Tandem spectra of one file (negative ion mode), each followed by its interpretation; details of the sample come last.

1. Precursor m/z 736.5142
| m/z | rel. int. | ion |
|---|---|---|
| 53.0845 | 68 |  |
| 61.9868 | 73 |  |
| 92.1011 | 127 |  |
| 138.9021 | 81 |  |
| 227.2015 | 999 | C14H27O2- |
| 255.2344 | 113 |  |
| 302.1889 | 75 | C15H29NO3P- |
| 523.6379 | 80 |  |
What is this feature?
C38H75NO10P-; most likely C38H76NO10P as [M-H]-. No structure assigned. Estimated probability 0.76. Retention 3.0 min. Collision energy 32.5.

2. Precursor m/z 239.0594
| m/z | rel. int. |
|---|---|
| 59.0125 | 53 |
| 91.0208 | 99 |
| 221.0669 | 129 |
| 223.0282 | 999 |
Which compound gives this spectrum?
Candidate ion formulas, none certain: C11H12ClN2O2-, score 0.30; C8H15O6S-, score 0.10. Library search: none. Retention 3.0 min. Collision energy 32.5.

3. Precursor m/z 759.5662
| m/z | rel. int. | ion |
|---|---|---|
| 59.0125 | 49 |  |
| 78.9576 | 999 |  |
| 86.9191 | 45 |  |
| 118.9068 | 50 |  |
| 134.9033 | 51 |  |
| 140.8679 | 52 |  |
| 152.9948 | 48 |  |
| 168.0422 | 876 | C4H11NO4P- |
| 201.7976 | 54 |  |
| 245.1526 | 60 |  |
| 281.2477 | 85 | C18H33O2- |
| 474.5045 | 49 | C33H64N- |
| 685.5287 | 681 | C38H74N2O6P- (C3H6O2 lost) |
Identity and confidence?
The ion is C41H80N2O8P-. Estimated probability 1.00. Retention 3.0 min. Collision energy 32.5.

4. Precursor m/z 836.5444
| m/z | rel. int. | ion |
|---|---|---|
| 78.9576 | 339 |  |
| 92.1024 | 49 |  |
| 152.9948 | 534 | C3H6O5P- |
| 253.2168 | 53 | C16H29O2- |
| 283.2644 | 999 | C18H35O2- |
| 329.2475 | 153 | C22H33O2- |
| 419.2574 | 234 |  |
| 437.2676 | 86 | C21H42O7P- |
| 749.5137 | 47 |  |
What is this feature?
Tentatively the lipid PS 40:5 (C46H80NO10P, [M-H]-). Estimated probability 0.52. Retention 3.0 min. Collision energy 32.5.

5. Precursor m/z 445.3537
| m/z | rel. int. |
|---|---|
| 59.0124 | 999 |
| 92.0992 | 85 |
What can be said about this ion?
Ion formula probably C25H49O6-. A better scan would help confirm this. Retention 3.0 min. Collision energy 32.5.

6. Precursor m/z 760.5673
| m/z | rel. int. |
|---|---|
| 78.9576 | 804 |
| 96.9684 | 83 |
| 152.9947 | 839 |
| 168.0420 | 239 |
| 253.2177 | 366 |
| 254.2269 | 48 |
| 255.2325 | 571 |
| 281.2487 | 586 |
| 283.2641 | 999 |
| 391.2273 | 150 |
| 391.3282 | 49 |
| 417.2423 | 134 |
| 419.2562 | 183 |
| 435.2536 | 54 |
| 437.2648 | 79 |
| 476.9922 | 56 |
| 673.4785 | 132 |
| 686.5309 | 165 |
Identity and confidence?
Probably SM 34:2;O2, C39H77N2O6P, as [M+CH3COO]-. The selected precursor is its M+1 isotope peak. Estimated probability 0.83. The spectrum may be mixed. Retention 3.0 min. Collision energy 32.5.

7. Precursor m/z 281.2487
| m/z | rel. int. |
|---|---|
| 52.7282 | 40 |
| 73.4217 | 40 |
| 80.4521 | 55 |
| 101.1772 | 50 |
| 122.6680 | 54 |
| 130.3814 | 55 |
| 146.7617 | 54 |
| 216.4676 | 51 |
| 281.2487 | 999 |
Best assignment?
Ion formula probably C18H33O2-. A better scan would help confirm this. Retention 3.1 min. Collision energy 32.5.

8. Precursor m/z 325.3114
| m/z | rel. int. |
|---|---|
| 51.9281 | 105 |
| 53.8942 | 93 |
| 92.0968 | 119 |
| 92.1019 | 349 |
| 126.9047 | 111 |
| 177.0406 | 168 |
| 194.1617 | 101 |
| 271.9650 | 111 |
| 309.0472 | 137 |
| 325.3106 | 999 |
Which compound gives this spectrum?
Ion formula probably C21H41O2-. The spectrum may be mixed. Retention 3.1 min. Collision energy 32.5.

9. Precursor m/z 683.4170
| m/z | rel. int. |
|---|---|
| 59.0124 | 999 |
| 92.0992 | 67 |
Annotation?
Ion formula probably C40H59O9-. A better scan would help confirm this. Retention 3.1 min. Collision energy 32.5.

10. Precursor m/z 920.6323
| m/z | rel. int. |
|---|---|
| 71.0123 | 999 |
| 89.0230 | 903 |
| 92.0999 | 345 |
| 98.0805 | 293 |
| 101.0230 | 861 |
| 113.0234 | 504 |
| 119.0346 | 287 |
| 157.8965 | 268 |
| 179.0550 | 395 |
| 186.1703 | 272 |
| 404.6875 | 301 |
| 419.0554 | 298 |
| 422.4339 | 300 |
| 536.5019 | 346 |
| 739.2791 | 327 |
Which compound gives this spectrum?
Ion formula probably C48H90NO15-. Retention 3.1 min. Collision energy 32.5.

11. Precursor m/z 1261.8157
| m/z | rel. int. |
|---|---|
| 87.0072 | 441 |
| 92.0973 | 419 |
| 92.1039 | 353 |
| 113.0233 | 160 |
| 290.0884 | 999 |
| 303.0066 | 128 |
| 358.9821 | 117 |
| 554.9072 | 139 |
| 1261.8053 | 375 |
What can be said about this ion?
Ion formula probably C65H117N2O21-. Retention 3.1 min. Collision energy 32.5.

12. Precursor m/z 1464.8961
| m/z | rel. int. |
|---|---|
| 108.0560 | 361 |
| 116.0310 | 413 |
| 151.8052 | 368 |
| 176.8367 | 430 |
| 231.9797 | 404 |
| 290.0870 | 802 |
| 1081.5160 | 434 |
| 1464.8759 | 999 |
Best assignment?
Ion formula probably C73H130N3O26-. Retention 3.1 min. Collision energy 32.5.

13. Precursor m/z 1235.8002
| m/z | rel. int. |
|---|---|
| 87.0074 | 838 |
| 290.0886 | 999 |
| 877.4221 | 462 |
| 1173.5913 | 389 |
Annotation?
[M-H]- of C63H116N2O21; a weak lead is GM3 d18:0/22:1, CCCCCCCCC=CCCCCCCCCCCCC(=O)NC(COC1OC(CO)C(OC2OC(CO)C(O)C(OC3(C(=O)O)CC(O)C(NC(C)=O)C(C(O)C(O)CO)O3)C2O)C(O)C1O)C(O)CCCCCCCCCCCCCCC or something close to it. Retention 3.1 min. Collision energy 32.5.

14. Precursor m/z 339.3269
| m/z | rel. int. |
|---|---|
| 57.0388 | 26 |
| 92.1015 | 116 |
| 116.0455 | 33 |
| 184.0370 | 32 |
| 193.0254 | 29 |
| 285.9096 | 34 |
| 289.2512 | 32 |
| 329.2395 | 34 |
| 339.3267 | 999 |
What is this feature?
Ion formula probably C22H43O2-. Retention 3.1 min. Collision energy 32.5.

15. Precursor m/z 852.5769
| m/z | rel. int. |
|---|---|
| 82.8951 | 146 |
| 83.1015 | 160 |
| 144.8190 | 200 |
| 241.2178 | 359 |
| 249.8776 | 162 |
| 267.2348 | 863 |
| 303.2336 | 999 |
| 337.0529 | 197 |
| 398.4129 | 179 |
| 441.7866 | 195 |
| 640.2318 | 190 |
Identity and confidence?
C47H83NO10P-; most likely C46H82NO8P as [M+HCOO]-. No structure assigned. Retention 3.1 min. Collision energy 32.5.

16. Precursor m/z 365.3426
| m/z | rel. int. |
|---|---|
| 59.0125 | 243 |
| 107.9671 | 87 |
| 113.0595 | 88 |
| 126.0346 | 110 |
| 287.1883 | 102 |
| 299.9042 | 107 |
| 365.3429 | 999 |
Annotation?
Ion formula probably C24H45O2-. Retention 3.2 min. Collision energy 32.5.

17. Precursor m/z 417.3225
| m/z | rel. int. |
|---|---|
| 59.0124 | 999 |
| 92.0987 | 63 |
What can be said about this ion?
Ion formula probably C23H45O6-. Retention 3.2 min. Collision energy 32.5.

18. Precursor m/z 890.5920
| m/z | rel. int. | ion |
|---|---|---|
| 70.0121 | 90 |  |
| 92.1016 | 245 |  |
| 141.9605 | 94 |  |
| 247.2015 | 106 |  |
| 258.7462 | 98 |  |
| 279.2320 | 167 | C18H31O2- |
| 281.2487 | 999 | C18H33O2- |
| 283.2426 | 167 | C21H31- |
| 303.2323 | 206 | C20H31O2- |
| 327.2332 | 396 | C22H31O2- |
What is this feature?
C50H85NO10P-; most likely C48H82NO8P as [M+CH3COO]-. No structure assigned. Class: Glycerophospholipids. Estimated probability 0.90. Retention 3.2 min. Collision energy 32.5.

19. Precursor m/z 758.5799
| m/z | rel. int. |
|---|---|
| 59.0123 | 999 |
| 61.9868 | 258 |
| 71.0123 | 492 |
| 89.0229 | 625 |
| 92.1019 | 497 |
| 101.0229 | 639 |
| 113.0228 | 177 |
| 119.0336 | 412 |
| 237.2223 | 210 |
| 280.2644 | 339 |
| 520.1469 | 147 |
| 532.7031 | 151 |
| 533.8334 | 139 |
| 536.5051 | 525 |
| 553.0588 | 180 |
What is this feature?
Ion formula probably C42H80NO10-. A better scan would help confirm this. Some main peaks are unassigned, so the spectrum may be mixed. Retention 3.2 min. Collision energy 32.5.

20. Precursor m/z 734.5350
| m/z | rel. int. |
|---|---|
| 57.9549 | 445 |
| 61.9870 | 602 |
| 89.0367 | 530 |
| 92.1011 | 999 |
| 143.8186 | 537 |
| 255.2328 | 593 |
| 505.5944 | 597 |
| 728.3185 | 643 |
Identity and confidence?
Ion formula probably C39H77NO9P-. Some main peaks are unassigned, so the spectrum may be mixed. Retention 3.2 min. Collision energy 32.5.

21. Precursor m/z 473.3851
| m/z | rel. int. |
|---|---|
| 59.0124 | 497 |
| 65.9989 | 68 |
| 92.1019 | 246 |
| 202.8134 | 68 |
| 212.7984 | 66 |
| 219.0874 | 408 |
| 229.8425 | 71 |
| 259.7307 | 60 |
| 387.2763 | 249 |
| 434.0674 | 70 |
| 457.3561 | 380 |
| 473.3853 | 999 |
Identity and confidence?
Ion formula probably C27H53O6-. A better scan would help confirm this. Retention 3.2 min. Collision energy 32.5.

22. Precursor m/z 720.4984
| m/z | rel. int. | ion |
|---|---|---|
| 59.0123 | 80 |  |
| 70.9721 | 80 |  |
| 78.9575 | 150 |  |
| 91.0783 | 76 |  |
| 257.2278 | 324 | C19H29- |
| 281.1107 | 93 |  |
| 301.2172 | 999 | C20H29O2- |
| 302.0300 | 87 |  |
| 303.2354 | 142 |  |
| 340.8789 | 100 |  |
| 404.1224 | 97 |  |
| 418.2765 | 96 |  |
| 431.3242 | 95 |  |
| 436.2873 | 186 |  |
Annotation?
Probably PE 36:4, C41H74NO8P, as [M-H-H2O]-. This ion alone may not settle the call. Estimated probability 0.85. Retention 3.2 min. Collision energy 32.5.

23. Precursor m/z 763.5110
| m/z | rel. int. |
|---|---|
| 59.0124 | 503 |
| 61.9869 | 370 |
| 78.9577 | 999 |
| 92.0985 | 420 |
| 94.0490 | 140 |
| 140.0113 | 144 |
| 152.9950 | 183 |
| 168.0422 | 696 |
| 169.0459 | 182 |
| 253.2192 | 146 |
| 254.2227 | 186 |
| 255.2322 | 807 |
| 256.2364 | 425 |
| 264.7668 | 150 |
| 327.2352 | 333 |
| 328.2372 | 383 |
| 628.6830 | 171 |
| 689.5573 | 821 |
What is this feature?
The ion is C43H73NO8P-. The selected precursor is its M+1 isotope peak. Retention 3.2 min. Collision energy 32.5.

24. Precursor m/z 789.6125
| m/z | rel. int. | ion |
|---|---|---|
| 59.0124 | 85 |  |
| 78.9576 | 999 |  |
| 92.0999 | 85 |  |
| 140.0110 | 42 | C2H7NO4P- |
| 152.9949 | 259 |  |
| 168.0423 | 700 | C4H11NO4P- |
| 253.2172 | 72 | C16H29O2- |
| 254.2211 | 42 |  |
| 281.2487 | 275 | C18H33O2- |
| 282.2520 | 193 |  |
| 283.2661 | 301 |  |
| 284.2690 | 175 |  |
| 327.2329 | 76 | C22H31O2- |
| 328.2377 | 75 |  |
| 419.2564 | 70 | C21H40O6P- |
| 420.2625 | 64 |  |
| 715.5764 | 635 | C40H80N2O6P- (C3H6O2 lost) |
What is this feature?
The ion is C43H86N2O8P-. Estimated probability 0.97. The spectrum may be mixed. Retention 3.2 min. Collision energy 32.5.

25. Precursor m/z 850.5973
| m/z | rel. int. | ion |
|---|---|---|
| 59.0124 | 274 |  |
| 59.0262 | 125 |  |
| 73.0261 | 123 |  |
| 92.0972 | 242 |  |
| 92.1032 | 338 |  |
| 166.9624 | 140 |  |
| 169.8481 | 133 |  |
| 303.2334 | 999 | C20H31O2- |
| 329.2488 | 648 | C22H33O2- |
| 379.7130 | 148 |  |
| 499.8896 | 134 |  |
| 751.1253 | 147 |  |
Which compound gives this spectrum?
Tentatively the lipid PS O-42:5 (C48H86NO9P, [M-H]-). Estimated probability 0.57. Retention 3.2 min. Collision energy 32.5.

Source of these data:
Sample origin: Homo sapiens
Instrument: Thermo Q Exactive Orbitrap
Extract: methanol
Strain: A375
Method: negative ion mode, C18 reversed phase
Material: melanoma cells
Sample: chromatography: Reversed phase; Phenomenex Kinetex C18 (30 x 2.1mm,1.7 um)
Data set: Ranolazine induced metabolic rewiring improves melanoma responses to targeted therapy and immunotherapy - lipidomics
